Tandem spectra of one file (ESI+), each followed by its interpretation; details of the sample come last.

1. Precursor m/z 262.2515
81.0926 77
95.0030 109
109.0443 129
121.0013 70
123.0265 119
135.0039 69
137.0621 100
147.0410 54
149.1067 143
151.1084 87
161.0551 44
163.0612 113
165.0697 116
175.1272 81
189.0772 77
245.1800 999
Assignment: The ion is C18H32N+. This scan alone may not settle the call. Much of the strong signal is not assigned to this ion. tR 1308 s.

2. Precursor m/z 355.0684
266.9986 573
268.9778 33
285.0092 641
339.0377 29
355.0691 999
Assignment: Likely siloxane background ion. tR 1311 s.

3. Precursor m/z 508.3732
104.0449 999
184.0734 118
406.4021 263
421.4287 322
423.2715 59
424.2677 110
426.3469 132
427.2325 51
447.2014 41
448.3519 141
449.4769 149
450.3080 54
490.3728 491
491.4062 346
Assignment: Tentative composition C26H55NO6P+. This scan alone may not settle the call. Much of the strong signal is not assigned to this ion. tR 1319 s.

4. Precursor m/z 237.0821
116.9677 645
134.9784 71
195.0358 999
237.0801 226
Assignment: Likely calcium adduct ion: CaC8H21O3S+. tR 1327 s.

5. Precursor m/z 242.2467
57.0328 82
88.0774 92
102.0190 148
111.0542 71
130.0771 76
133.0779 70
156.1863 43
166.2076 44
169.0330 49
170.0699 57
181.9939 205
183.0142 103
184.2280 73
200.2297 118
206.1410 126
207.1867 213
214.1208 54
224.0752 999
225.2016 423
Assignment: Tentative composition C15H32NO+. This scan alone may not settle the call. Much of the strong signal is not assigned to this ion. tR 1329 s.

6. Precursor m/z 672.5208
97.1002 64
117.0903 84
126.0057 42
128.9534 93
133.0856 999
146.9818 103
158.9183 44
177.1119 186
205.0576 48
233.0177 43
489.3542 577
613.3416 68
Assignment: Main product ions: 177.1119 C8H17O4+, 133.0856 C6H13O3+, 117.0903 C6H13O2+, 97.1002 C7H13+. Tentatively CCCCCCCCCCCCCCOCCOCCOCCOCCOCCOCCOCCOCCOCCOCCO or a related isomer (C34H70O11, [M+NH4]+). tR 1332 s.
Ranked candidates for C34H70O11 [M+NH4]+: CCCCCCCCCCCCCCOCCOCCOCCOCCOCCOCCOCCOCCOCCOCCO: 0.43; CCCCCCCCCCCCOCCOCCOCCOCCOCCOCCOCCOCCOCCOCCOCC: 0.06; not listed: 0.51

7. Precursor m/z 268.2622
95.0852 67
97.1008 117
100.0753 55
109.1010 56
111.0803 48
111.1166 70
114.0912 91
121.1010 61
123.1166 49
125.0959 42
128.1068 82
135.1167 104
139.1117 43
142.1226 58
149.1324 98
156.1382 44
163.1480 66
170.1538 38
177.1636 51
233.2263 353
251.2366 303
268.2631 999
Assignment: Precursor loses NH3 to 251.2366, H2O + NH3 to 233.2263. Fragment formulas: 251.2366 C17H31O+, 233.2263 C17H29+, 135.1167 C10H15+, 128.1068 C7H14NO+, 114.0912 C6H12NO+, 97.1008 C7H13+. Tentatively the lipid FA 17:1 amide (C17H33NO, [M+H]+). tR 1335 s.

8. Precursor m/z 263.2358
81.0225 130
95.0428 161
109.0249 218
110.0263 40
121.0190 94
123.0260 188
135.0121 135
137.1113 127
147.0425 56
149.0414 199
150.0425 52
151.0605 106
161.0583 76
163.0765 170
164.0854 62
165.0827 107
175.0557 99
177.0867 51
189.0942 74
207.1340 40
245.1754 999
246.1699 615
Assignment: The ion is C18H31O+. This scan alone may not settle the call. Much of the strong signal is not assigned to this ion. tR 1338 s.

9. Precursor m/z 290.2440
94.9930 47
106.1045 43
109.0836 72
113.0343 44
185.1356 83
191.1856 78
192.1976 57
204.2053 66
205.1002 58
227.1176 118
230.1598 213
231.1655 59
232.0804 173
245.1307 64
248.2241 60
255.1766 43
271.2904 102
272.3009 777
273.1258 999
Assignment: The ion is C17H33NNaO+. Another ion of the same compound would help confirm this. Much of the strong signal is not assigned to this ion. tR 1339 s.

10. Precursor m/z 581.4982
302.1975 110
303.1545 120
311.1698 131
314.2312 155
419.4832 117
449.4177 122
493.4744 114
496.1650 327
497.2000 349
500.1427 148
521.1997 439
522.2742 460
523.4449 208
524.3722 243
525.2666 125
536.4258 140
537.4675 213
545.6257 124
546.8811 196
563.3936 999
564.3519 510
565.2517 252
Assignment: Tentative composition C36H66N2NaO2+. Another ion of the same compound would help confirm this. Much of the strong signal is not assigned to this ion. tR 1352 s.

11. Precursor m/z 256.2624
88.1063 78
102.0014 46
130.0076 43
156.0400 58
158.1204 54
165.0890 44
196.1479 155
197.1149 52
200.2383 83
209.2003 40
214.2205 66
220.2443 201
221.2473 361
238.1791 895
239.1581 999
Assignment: Tentative composition C16H34NO+. This scan alone may not settle the call. Much of the strong signal is not assigned to this ion. tR 1356 s.

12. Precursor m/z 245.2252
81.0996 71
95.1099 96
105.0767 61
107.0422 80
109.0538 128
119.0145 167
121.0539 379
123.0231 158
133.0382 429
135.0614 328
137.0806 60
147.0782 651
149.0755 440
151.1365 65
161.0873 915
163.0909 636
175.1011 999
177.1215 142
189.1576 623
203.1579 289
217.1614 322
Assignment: The ion is C18H29+. This scan alone may not settle the call. Much of the strong signal is not assigned to this ion. tR 1360 s.

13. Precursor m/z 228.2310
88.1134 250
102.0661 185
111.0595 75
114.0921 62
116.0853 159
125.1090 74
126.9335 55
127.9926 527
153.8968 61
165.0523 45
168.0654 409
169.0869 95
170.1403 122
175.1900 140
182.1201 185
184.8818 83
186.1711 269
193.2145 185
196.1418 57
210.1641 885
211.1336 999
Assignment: No formula scored well. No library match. tR 1361 s.

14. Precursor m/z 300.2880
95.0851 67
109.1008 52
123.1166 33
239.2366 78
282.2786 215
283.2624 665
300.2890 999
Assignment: Precursor loses NH3 to 283.2624, H2O to 282.2786. Assigned ions: 283.2624 C18H35O2+, 282.2786 C18H36NO+. Likely Palmitoylethanolamide, CCCCCCCCCCCCCCCC(=O)NCCO or a close isomer (C18H37NO2, [M+H]+). Likely class: Organonitrogen compounds. tR 1364 s.
Ranked candidates for C18H37NO2 [M+H]+: Palmitoylethanolamide, CCCCCCCCCCCCCCCC(=O)NCCO: 0.74; 2-aminoethyl hexadecanoate, CCCCCCCCCCCCCCCC(=O)OCCN: 0.04; not listed: 0.22

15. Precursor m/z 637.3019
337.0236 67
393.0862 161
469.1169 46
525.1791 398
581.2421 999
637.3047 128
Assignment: Precursor loses C4H8 to 581.2421. Tentative composition C33H51O8P2+. Another ion of the same compound would help confirm this. tR 1366 s.

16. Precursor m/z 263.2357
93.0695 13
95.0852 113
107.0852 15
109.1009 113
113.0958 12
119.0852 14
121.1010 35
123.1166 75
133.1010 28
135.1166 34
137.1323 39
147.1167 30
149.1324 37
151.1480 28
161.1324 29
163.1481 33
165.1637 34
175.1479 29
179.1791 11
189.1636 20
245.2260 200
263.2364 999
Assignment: Precursor loses H2O to 245.2260. Peaks explained: 245.2260 C18H29+, 123.1166 C9H15+, 109.1009 C8H13+, 95.0852 C7H11+. Likely the lipid FA 18:2 (C18H32O2, [M+H-H2O]+). tR 1367 s.

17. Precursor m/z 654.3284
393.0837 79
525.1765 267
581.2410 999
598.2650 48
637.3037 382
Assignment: Precursor loses NH3 to 637.3037. Fragment formulas: 637.3037 C33H51O8P2+, 581.2410 C29H43O8P2+. Tentative composition C33H54NO8P2+. tR 1369 s.
Ranked candidates for C33H50O8P2 [M+NH4]+: CC(C)(C)c1ccc(OP2(=O)OCC3(CO2)COP(=O)(Oc2ccc(C(C)(C)C)cc2C(C)(C)C)OC3)c(C(C)(C)C)c1: 0.33; not listed: 0.67

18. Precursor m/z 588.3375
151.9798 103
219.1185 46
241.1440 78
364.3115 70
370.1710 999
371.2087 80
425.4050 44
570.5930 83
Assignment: Tentative composition C33H47N3NaO5+. This scan alone may not settle the call. tR 1372 s.

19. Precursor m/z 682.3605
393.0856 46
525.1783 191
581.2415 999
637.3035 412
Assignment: Precursor loses C2H7N to 637.3035. Candidate ion formulas, none certain: C31H56NO15+ (score 0.80, explains 100%). Under C31H56NO15+: main product ions: 637.3035 C29H49O15+, 581.2415 C25H41O15+. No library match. tR 1390 s.

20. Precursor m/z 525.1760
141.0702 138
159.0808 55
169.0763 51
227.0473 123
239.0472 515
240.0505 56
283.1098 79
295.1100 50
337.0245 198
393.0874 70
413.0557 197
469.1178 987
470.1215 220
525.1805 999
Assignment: Tentative composition C29H25F4N2O3+. This scan alone may not settle the call. tR 1392 s.

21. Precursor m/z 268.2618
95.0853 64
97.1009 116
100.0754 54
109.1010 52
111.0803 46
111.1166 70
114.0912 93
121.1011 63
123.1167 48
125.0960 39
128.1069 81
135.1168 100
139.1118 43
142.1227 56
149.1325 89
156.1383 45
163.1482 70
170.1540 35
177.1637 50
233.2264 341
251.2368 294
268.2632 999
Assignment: Precursor loses NH3 to 251.2368, H2O + NH3 to 233.2264. Assigned ions: 251.2368 C17H31O+, 233.2264 C17H29+, 135.1168 C10H15+, 128.1069 C7H14NO+, 114.0912 C6H12NO+, 97.1009 C7H13+. Likely the lipid FA 17:1 amide (C17H33NO, [M+H]+). tR 1399 s.

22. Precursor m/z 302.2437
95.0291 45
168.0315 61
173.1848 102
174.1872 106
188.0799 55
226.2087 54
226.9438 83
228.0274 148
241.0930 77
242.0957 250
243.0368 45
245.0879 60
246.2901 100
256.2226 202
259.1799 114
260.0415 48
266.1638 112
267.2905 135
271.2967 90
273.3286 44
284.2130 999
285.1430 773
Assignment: The ion is C18H33NNaO+. Another ion of the same compound would help confirm this. tR 1406 s.

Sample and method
Organism: Homo sapiens
Mass spectrometer: LTQ Orbitrap Velos
Material: Calu-3 2B4 cells
Time: 3 hours
Method: lipidomics, positive mode
Treatment: MERS-CoV delta16 mutant infection
Dataset: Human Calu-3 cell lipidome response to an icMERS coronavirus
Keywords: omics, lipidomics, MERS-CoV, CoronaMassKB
